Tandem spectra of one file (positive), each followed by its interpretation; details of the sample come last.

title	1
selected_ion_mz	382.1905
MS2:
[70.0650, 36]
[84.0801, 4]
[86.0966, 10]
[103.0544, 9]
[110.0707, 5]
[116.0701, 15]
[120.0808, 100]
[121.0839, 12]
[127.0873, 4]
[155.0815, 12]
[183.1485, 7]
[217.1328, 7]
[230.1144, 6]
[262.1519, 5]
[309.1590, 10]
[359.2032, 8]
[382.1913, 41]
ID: Low-mass fragments fit 155.0815 C7H11N2O2+, 120.0808 C8H10N+, 116.0701 C5H10NO2+, 110.0707 C5H8N3+, 103.0544 C8H7+, 86.0966 C5H12N+, 70.0650 C4H8N+. Commonly read as 120.0808 (phenylalanine immonium), 70.0650 (proline immonium), though other structures fit. Tentative formulas, best first: C17H28N5O3S+ (77% of fragment height). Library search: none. Observed at 5.0 min.

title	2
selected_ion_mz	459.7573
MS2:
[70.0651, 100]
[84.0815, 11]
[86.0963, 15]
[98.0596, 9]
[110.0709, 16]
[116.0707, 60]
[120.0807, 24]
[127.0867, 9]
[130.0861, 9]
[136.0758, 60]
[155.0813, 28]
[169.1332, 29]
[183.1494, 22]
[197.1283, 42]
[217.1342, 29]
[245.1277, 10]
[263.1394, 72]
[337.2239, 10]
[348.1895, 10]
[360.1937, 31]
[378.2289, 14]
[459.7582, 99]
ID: Low-mass fragments fit 169.1332 C9H17N2O+, 155.0813 C7H11N2O2+, 136.0758 C8H10NO+, 130.0861 C6H12NO2+, 127.0867 C6H11N2O+, 120.0807 C8H10N+, 116.0707 C5H10NO2+, 110.0709 C5H8N3+, 86.0963 C5H12N+, 70.0651 C4H8N+. Commonly read as 136.0758 (tyrosine immonium), 120.0807 (phenylalanine immonium), 110.0709 (histidine immonium), though other structures fit. No formula scored well. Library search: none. Observed at 5.2 min.

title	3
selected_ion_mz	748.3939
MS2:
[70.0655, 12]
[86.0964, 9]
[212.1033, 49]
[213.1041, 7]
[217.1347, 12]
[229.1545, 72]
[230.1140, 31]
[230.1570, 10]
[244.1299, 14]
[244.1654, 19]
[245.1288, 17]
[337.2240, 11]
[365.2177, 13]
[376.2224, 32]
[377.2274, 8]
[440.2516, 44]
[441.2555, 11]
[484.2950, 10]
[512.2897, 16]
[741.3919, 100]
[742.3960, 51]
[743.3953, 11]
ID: Low-mass fragments fit 86.0964 C5H12N+, 70.0655 C4H8N+. No formula scored well. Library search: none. Observed at 5.0 min.

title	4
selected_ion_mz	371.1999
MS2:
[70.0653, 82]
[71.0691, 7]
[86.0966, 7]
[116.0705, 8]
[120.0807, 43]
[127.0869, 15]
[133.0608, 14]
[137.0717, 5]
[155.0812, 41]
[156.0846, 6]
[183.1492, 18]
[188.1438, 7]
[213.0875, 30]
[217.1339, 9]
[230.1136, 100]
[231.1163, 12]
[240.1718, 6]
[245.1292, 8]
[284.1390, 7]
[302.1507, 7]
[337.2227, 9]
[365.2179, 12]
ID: Low-mass fragments fit 155.0812 C7H11N2O2+, 127.0869 C6H11N2O+, 120.0807 C8H10N+, 116.0705 C5H10NO2+, 86.0966 C5H12N+, 70.0653 C4H8N+. Commonly read as 120.0807 (phenylalanine immonium), 70.0653 (proline immonium), though other structures fit. No formula scored well. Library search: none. Observed at 5.0 min.

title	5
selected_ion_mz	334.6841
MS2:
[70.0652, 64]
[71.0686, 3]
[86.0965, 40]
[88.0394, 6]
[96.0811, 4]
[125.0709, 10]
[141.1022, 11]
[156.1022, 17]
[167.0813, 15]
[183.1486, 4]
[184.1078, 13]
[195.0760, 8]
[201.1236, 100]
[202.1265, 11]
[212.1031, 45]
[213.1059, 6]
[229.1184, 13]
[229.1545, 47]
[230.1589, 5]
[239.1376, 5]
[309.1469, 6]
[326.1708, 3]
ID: Low-mass fragments fit 125.0709 C6H9N2O+, 88.0394 C3H6NO2+, 86.0965 C5H12N+, 70.0652 C4H8N+. Commonly read as 86.0965 (leucine or isoleucine immonium), 70.0652 (proline immonium), though other structures fit. No formula scored well. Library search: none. Observed at 5.0 min.

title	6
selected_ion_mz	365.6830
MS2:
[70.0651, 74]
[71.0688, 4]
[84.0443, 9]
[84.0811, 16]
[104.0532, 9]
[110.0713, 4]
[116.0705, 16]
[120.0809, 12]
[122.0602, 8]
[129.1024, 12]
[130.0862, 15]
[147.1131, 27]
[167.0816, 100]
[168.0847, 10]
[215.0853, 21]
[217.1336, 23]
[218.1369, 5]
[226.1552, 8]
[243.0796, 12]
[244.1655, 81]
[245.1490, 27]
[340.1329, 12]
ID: Low-mass fragments fit 147.1131 C6H15N2O2+, 130.0862 C6H12NO2+, 129.1024 C6H13N2O+, 122.0602 C7H8NO+, 120.0809 C8H10N+, 116.0705 C5H10NO2+, 84.0811 C5H10N+, 84.0443 C4H6NO+, 70.0651 C4H8N+. Commonly read as 84.0811 (lysine or pipecolate immonium), 70.0651 (proline immonium), though other structures fit. No formula scored well. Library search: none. Observed at 5.1 min.

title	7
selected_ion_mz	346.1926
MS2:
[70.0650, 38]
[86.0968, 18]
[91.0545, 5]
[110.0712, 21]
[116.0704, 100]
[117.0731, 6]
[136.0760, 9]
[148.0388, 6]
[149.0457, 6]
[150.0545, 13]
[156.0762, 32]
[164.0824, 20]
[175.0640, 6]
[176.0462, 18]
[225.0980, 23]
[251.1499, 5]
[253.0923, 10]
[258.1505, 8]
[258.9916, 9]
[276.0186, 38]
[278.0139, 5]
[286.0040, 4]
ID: Low-mass fragments fit 136.0760 C8H10NO+, 116.0704 C5H10NO2+, 110.0712 C5H8N3+, 86.0968 C5H12N+, 70.0650 C4H8N+. Commonly read as 110.0712 (histidine immonium), 86.0968 (leucine or isoleucine immonium), 70.0650 (proline immonium), though other structures fit. No formula scored well. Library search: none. Observed at 5.1 min.

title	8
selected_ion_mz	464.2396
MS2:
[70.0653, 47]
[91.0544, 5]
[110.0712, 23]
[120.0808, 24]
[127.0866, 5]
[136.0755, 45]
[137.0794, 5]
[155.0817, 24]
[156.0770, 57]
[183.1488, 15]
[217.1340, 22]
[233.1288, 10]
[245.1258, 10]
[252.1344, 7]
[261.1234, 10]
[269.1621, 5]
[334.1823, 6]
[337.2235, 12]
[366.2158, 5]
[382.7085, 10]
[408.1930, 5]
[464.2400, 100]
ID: Low-mass fragments fit 156.0770 C6H10N3O2+, 155.0817 C7H11N2O2+, 136.0755 C8H10NO+, 127.0866 C6H11N2O+, 120.0808 C8H10N+, 110.0712 C5H8N3+, 91.0544 C7H7+, 70.0653 C4H8N+. Commonly read as 136.0755 (tyrosine immonium), 120.0808 (phenylalanine immonium), 110.0712 (histidine immonium), though other structures fit. No formula scored well. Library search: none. Observed at 5.2 min.

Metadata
Species: Burkholderia
Instrument: impact
Extract: solid-phase extraction
Medium: LB
Strain: Burkholderia multivorans CF-1
Time: 24 h
Project: Burkholderia trimethoprim LB
